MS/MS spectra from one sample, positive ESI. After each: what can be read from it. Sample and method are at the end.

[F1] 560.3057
83.086; 2905 (C6H11+)
89.060; 8280 (C4H9O2+)
97.102; 3100 (C7H13+)
107.086; 4782 (C8H11+)
125.060; 3703 (C7H9O2+)
125.096; 6215 (C8H13O+)
133.086; 4106
135.080; 2878 (C9H11O+)
139.075; 2705 (C8H11O2+)
142.086; 4548
143.070; 2595 (C7H11O3+)
153.091; 2693 (C9H13O2+)
156.102; 3015 (C8H14NO2+)
170.117; 9999 (C9H16NO2+)
189.114; 3657
213.111; 3383
227.127; 7187 (C12H19O4+)
372.201; 2893 (C18H30NO7+ (C9H16O4 lost))
Result: Tentative composition C27H46NO11+. This spectrum alone may not be enough to confirm it. Retention 4.1 min.

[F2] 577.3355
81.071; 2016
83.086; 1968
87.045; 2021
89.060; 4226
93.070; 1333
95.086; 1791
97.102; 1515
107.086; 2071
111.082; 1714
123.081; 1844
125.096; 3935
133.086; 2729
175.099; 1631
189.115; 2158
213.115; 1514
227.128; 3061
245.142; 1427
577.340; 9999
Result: Small ions: 125.096 C8H13O+, 123.081 C8H11O+, 107.086 C8H11+, 97.102 C7H13+, 95.086 C7H11+, 93.070 C7H9+, 89.060 C4H9O2+, 87.045 C4H7O2+, 83.086 C6H11+. No formula scored well. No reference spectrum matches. Retention 4.1 min.

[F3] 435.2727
81.071; 705 (C6H9+)
93.070; 556 (C7H9+)
95.086; 673 (C7H11+)
97.102; 449 (C7H13+)
107.086; 738 (C8H11+)
109.102; 1077 (C8H13+)
119.086; 555 (C9H11+)
121.101; 471 (C9H13+)
125.096; 1041 (C8H13O+)
133.101; 478
147.117; 509 (C11H15+)
149.098; 558
189.115; 771
227.128; 1216 (C12H19O4+)
229.143; 643 (C12H21O4+)
245.142; 822
399.238; 671
435.273; 9999 (C23H40NaO6+ precursor)
Result: Likely formula C23H40O6 ([M+Na]+, ion C23H40NaO6+). Another ion of the same compound would help confirm this. Retention 4.3 min.

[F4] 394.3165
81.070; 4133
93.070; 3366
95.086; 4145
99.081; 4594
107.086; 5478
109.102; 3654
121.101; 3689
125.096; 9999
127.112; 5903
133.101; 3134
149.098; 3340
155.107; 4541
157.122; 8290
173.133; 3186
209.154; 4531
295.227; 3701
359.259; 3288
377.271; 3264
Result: Ranked ion formulas (unconfirmed): C20H44NO6+ (83% of fragment height). If C20H44NO6+: fragment formulas: 295.227 C18H31O3+, 209.154 C13H21O2+, 173.133 C13H17+, 157.122 C9H17O2+, 155.107 C9H15O2+, 127.112 C8H15O+, 125.096 C8H13O+, 121.101 C9H13+, 109.102 C8H13+, 107.086 C8H11+, 99.081 C6H11O+, 95.086 C7H11+, 93.070 C7H9+, 81.070 C6H9+. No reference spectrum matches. Retention 4.2 min.

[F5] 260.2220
81.070; 581 (C6H9+ (C8H21NO3 lost))
88.076; 5234 (C4H10NO+ (C10H20O2 lost))
95.086; 558 (C7H11+ (C7H19NO3 lost))
105.070; 420 (C8H9+ (C6H21NO3 lost))
106.050; 1289 (C3H8NO3+ (C11H22 lost))
106.087; 9999 (C4H12NO2+ (C10H18O lost))
199.169; 2573 (C12H23O2+ (C2H7NO lost))
260.222; 1586 (C14H30NO3+ precursor)
Result: Likely N,N-bis(2-hydroxyethyl)decanamide, CCCCCCCCCC(=O)N(CCO)CCO (C14H29NO3, [M+H]+). Likely class: Fatty Acyls. Retention 4.2 min.
Candidates for C14H29NO3 [M+H]+, with the chance of each: N,N-bis(2-hydroxyethyl)decanamide, CCCCCCCCCC(=O)N(CCO)CCO: 72% | none of these: 28%

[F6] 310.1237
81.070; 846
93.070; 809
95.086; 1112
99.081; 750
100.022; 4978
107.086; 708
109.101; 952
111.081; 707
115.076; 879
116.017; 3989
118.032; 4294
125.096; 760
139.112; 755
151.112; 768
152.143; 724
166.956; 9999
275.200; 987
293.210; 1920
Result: Small ions: 152.143 C10H18N+, 151.112 C10H15O+, 139.112 C9H15O+, 125.096 C8H13O+, 115.076 C6H11O2+, 111.081 C7H11O+, 109.101 C8H13+, 107.086 C8H11+, 99.081 C6H11O+, 95.086 C7H11+, 93.070 C7H9+, 81.070 C6H9+. No formula scored well. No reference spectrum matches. Retention 4.2 min.

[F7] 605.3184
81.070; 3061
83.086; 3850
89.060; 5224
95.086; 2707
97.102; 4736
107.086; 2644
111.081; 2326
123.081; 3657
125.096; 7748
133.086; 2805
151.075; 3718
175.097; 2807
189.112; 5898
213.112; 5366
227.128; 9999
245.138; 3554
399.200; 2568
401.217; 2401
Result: Small ions: 125.096 C8H13O+, 123.081 C8H11O+, 111.081 C7H11O+, 107.086 C8H11+, 97.102 C7H13+, 95.086 C7H11+, 89.060 C4H9O2+, 83.086 C6H11+, 81.070 C6H9+. Ranked ion formulas (unconfirmed): C30H45N4O9+ (96% of fragment height). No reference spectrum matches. Retention 4.3 min.

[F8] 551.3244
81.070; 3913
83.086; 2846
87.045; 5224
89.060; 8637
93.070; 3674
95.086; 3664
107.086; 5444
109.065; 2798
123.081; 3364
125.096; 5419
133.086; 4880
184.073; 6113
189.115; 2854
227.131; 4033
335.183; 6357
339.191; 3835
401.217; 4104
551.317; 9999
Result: Small ions: 125.096 C8H13O+, 123.081 C8H11O+, 109.065 C7H9O+, 107.086 C8H11+, 95.086 C7H11+, 93.070 C7H9+, 89.060 C4H9O2+, 87.045 C4H7O2+, 83.086 C6H11+, 81.070 C6H9+. No formula scored well. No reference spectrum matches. Retention 4.2 min.

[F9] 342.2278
76.040; 3867 (C2H6NO2+)
81.070; 2893 (C6H9+)
93.070; 2624 (C7H9+)
95.086; 7187 (C7H11+)
97.102; 3999 (C7H13+)
107.086; 3320 (C8H11+)
109.101; 3059 (C8H13+)
123.081; 2842 (C8H11O+)
125.096; 6191 (C8H13O+)
175.148; 2627 (C13H19+ (C5H13NO5 lost))
182.117; 3881 (C10H16NO2+ (C8H16O3 lost))
189.112; 9999 (C9H17O4+ (C9H15NO lost))
193.159; 3054 (C13H21O+ (C5H11NO4 lost))
200.128; 2600 (C10H18NO3+ (C8H14O2 lost))
228.123; 3095 (C11H18NO4+ (C7H14O lost))
238.216; 2895 (C15H28NO+ (C3H4O4 lost))
249.185; 5903 (C16H25O2+ (C2H7NO3 lost))
268.196; 2834
Result: A weak lead: FA 16:2;O2 amide of glycine, C18H31NO5, [M+H]+. Retention 4.1 min.

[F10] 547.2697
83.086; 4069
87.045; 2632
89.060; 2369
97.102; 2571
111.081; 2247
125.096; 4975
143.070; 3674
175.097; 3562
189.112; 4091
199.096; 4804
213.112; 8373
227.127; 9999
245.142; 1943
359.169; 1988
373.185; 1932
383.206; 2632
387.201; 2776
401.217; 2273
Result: Small ions: 143.070 C7H11O3+, 125.096 C8H13O+, 111.081 C7H11O+, 97.102 C7H13+, 89.060 C4H9O2+, 87.045 C4H7O2+, 83.086 C6H11+. Ranked ion formulas (unconfirmed): C21H43N2O14+ (96% of fragment height). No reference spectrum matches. Retention 4.2 min.

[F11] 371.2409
79.055; 53 (C6H7+)
81.070; 120 (C6H9+)
83.086; 64 (C6H11+)
95.050; 51 (C6H7O+)
95.086; 151 (C7H11+)
97.102; 117 (C7H13+)
107.086; 102 (C8H11+)
109.101; 201 (C8H13+)
119.086; 73 (C9H11+)
125.096; 106 (C8H13O+)
146.045; 77
170.118; 58
173.117; 54 (C9H17O3+ (C9H19NaO3 lost))
198.112; 88
216.123; 337
329.193; 1039 (C15H30NaO6+ (C3H6 lost))
330.196; 213
371.240; 9999 (C18H36NaO6+ precursor)
Result: Likely formula C18H36O6 ([M+Na]+, ion C18H36NaO6+). This scan alone may not settle the call. Retention 4.2 min.

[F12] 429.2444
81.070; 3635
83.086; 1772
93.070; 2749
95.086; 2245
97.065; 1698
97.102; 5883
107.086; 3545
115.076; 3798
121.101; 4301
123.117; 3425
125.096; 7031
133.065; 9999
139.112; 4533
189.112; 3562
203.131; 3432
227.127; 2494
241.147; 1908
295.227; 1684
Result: Ranked ion formulas (unconfirmed): C17H37N2O10+ (93% of fragment height). Top candidate: [M+H]+ of C17H36N2O10. If C17H37N2O10+: main product ions: 227.127 C12H19O4+, 189.112 C9H17O4+, 139.112 C9H15O+, 133.065 C9H9O+, 125.096 C8H13O+, 123.117 C9H15+, 121.101 C9H13+, 115.076 C6H11O2+, 107.086 C8H11+, 97.102 C7H13+, 97.065 C6H9O+, 95.086 C7H11+, 93.070 C7H9+, 83.086 C6H11+, 81.070 C6H9+. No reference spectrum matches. Retention 4.2 min.

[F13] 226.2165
81.070; 776 (C6H9+ (C8H19NO lost))
83.086; 643 (C6H11+ (C8H17NO lost))
93.070; 511 (C7H9+ (C7H19NO lost))
95.050; 433 (C6H7O+ (C8H21N lost))
95.086; 1322 (C7H11+ (C7H17NO lost))
97.102; 740 (C7H13+ (C7H15NO lost))
107.086; 602 (C8H11+ (C6H17NO lost))
109.101; 1471 (C8H13+ (C6H15NO lost))
121.101; 413 (C9H13+ (C5H15NO lost))
123.081; 593 (C8H11O+ (C6H17N lost))
125.096; 881 (C8H13O+ (C6H15N lost))
133.101; 492
151.112; 728
175.148; 660
189.112; 429
193.159; 369
209.153; 640
226.216; 9999 (C14H28NO+ precursor)
Result: Tentative composition C14H28NO+. This scan alone may not settle the call. Retention 4.2 min.

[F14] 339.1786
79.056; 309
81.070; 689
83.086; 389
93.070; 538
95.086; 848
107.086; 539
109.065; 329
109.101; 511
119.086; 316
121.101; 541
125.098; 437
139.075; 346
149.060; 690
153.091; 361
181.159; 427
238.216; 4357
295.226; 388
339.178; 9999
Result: Small ions: 121.101 C9H13+, 119.086 C9H11+, 109.101 C8H13+, 109.065 C7H9O+, 107.086 C8H11+, 95.086 C7H11+, 93.070 C7H9+, 83.086 C6H11+, 81.070 C6H9+. No formula scored well. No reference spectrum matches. Retention 4.3 min.

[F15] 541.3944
99.081; 846 (C6H11O+)
101.096; 460 (C6H13O+)
115.076; 1903 (C6H11O2+)
117.091; 9999 (C6H13O2+)
118.095; 784
175.133; 3164 (C9H19O3+)
233.175; 822 (C12H25O4+)
Result: Tentatively PPG (9), CC(O)COC(C)COC(C)COC(C)COC(C)COC(C)COC(C)COC(C)COC(C)CO (C27H56O10, [M+H]+). Likely class: Organooxygen compounds. Retention 4.3 min.
Candidates for C27H56O10 [M+H]+, with the chance of each: PPG (9), CC(O)COC(C)COC(C)COC(C)COC(C)COC(C)COC(C)COC(C)COC(C)CO: 67% | none of these: 33%

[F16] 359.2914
81.070; 456 (C6H9+)
95.086; 690 (C7H11+)
109.101; 552 (C8H13+)
183.174; 488 (C12H23O+ (C7H16N2O3 lost))
226.216; 3164 (C14H28NO+ (C5H11NO3 lost))
227.220; 465
240.232; 9999 (C15H30NO+ (C4H9NO3 lost))
241.235; 1916
256.227; 9047 (C15H30NO2+ (C4H9NO2 lost))
257.230; 1880
Result: Tentative composition C19H39N2O4+. This scan alone may not settle the call. Retention 4.3 min.
Candidates for C19H38N2O4 [M+H]+, with the chance of each: 3-hydroxytetradecanoyl ornithine, CCCCCCCCCCCC(O)CC(=O)NC(CCCN)C(=O)O: 33% | none of these: 67%

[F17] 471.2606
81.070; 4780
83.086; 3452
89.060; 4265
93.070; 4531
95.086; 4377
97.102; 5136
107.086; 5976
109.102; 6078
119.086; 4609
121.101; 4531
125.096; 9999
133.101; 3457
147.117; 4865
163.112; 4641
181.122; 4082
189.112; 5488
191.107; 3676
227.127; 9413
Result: Small ions: 147.117 C11H15+, 125.096 C8H13O+, 121.101 C9H13+, 119.086 C9H11+, 109.102 C8H13+, 107.086 C8H11+, 97.102 C7H13+, 95.086 C7H11+, 93.070 C7H9+, 89.060 C4H9O2+, 83.086 C6H11+, 81.070 C6H9+. Ranked ion formulas (unconfirmed): C24H39O9+ (100% of fragment height); C25H35N4O5+ (100% of fragment height). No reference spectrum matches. Retention 4.1 min.

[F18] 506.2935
89.060; 1601
105.091; 2157 (C5H13O2+)
107.086; 1727 (C8H11+)
111.044; 1730 (C6H7O2+)
125.096; 3137 (C8H13O+)
143.117; 1660
181.122; 1587 (C11H17O2+)
189.112; 3081 (C9H17O4+)
213.112; 2372 (C11H17O4+)
215.127; 3632 (C11H19O4+)
227.128; 9999 (C12H19O4+)
245.138; 2727 (C12H21O5+)
255.170; 2993
273.181; 2104
283.153; 1687 (C19H23S+)
453.247; 2049 (C28H37O3S+ (2 H2O + NH3 lost))
471.258; 2021 (C28H39O4S+ (H2O + NH3 lost))
473.237; 1976
Result: Tentative composition C28H44NO5S+. Retention 4.2 min.

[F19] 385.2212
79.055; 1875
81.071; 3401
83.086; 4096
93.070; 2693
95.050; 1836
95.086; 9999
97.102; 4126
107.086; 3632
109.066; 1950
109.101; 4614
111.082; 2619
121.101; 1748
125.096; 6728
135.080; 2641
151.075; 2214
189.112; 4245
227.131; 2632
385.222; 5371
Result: Small ions: 135.080 C9H11O+, 125.096 C8H13O+, 121.101 C9H13+, 109.101 C8H13+, 107.086 C8H11+, 97.102 C7H13+, 95.086 C7H11+, 95.050 C6H7O+, 93.070 C7H9+, 83.086 C6H11+, 81.071 C6H9+, 79.055 C6H7+. Ranked ion formulas (unconfirmed): C20H33O7+ (83% of fragment height). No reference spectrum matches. Retention 4.1 min.

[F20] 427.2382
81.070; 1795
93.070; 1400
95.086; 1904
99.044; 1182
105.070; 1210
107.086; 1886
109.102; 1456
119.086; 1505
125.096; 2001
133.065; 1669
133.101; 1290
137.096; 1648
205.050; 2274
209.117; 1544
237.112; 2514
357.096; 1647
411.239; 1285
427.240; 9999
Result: Small ions: 137.096 C9H13O+, 125.096 C8H13O+, 119.086 C9H11+, 109.102 C8H13+, 107.086 C8H11+, 105.070 C8H9+, 99.044 C5H7O2+, 95.086 C7H11+, 93.070 C7H9+, 81.070 C6H9+. Ranked ion formulas (unconfirmed): C19H41O6P2+ (84% of fragment height). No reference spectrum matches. Retention 4.1 min.

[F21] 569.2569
81.070; 1113 (C6H9+)
87.045; 941 (C4H7O2+)
89.060; 2372 (C4H9O2+)
93.070; 847 (C7H9+)
95.050; 836 (C6H7O+)
95.086; 1021 (C7H11+)
107.086; 1321 (C8H11+)
109.065; 782 (C7H9O+)
125.096; 1708 (C8H13O+)
133.086; 1193
135.065; 973 (C5H11O4+)
149.096; 822 (C10H13O+)
211.094; 900 (C9H16NaO4+)
227.127; 1181 (C12H19O4+)
381.151; 1036 (C17H26NaO8+ (C9H16O4 lost))
395.168; 996 (C18H28NaO8+ (C8H14O4 lost))
423.198; 1389 (C20H32NaO8+ (C6H10O4 lost))
569.255; 9999 (C26H42NaO12+ precursor)
Result: Tentative composition C26H42NaO12+. Another ion of the same compound would help confirm this. Retention 4.3 min.

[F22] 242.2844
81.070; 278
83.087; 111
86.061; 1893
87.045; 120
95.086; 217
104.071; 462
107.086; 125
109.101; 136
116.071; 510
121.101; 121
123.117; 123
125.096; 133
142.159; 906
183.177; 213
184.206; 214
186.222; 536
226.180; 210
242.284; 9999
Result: The ion is C16H36N+. Retention 4.1 min.

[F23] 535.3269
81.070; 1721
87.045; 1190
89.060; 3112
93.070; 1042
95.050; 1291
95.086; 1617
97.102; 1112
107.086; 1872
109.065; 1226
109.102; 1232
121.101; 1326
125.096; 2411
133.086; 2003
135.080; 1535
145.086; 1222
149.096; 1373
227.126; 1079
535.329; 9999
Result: Small ions: 149.096 C10H13O+, 145.086 C7H13O3+, 135.080 C9H11O+, 125.096 C8H13O+, 121.101 C9H13+, 109.102 C8H13+, 109.065 C7H9O+, 107.086 C8H11+, 97.102 C7H13+, 95.086 C7H11+, 95.050 C6H7O+, 93.070 C7H9+, 89.060 C4H9O2+, 87.045 C4H7O2+, 81.070 C6H9+. No formula scored well. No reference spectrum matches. Retention 4.2 min.

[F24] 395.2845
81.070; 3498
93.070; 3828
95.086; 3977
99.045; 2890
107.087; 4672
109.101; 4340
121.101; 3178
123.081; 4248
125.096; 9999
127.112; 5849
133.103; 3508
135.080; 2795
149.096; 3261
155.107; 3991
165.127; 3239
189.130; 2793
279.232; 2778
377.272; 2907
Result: Small ions: 149.096 C10H13O+, 135.080 C9H11O+, 127.112 C8H15O+, 125.096 C8H13O+, 123.081 C8H11O+, 121.101 C9H13+, 109.101 C8H13+, 99.045 C5H7O2+, 95.086 C7H11+, 93.070 C7H9+, 81.070 C6H9+. No formula scored well. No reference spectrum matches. Retention 4.1 min.

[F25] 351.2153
81.070; 901 (C6H9+)
93.071; 708
95.086; 875 (C7H11+)
99.046; 477
99.081; 461 (C6H11O+)
105.070; 523 (C8H9+)
107.087; 797
109.065; 481 (C7H9O+)
109.102; 622 (C8H13+)
119.086; 508 (C9H11+)
121.103; 571
125.096; 485 (C8H13O+)
131.086; 478 (C10H11+)
133.101; 496
145.103; 461
147.117; 482 (C11H15+)
333.209; 493
351.214; 9999 (C18H32NaO5+ precursor)
Result: Tentative composition C18H32NaO5+. Retention 4.1 min.

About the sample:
Listed for the study as a whole: Homo sapiens, environmental samples
Mass spectrometer: Orbitrap (Q-Exactive)
Preparation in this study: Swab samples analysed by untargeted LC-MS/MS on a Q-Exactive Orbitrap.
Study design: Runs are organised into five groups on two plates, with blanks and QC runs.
Material: swab
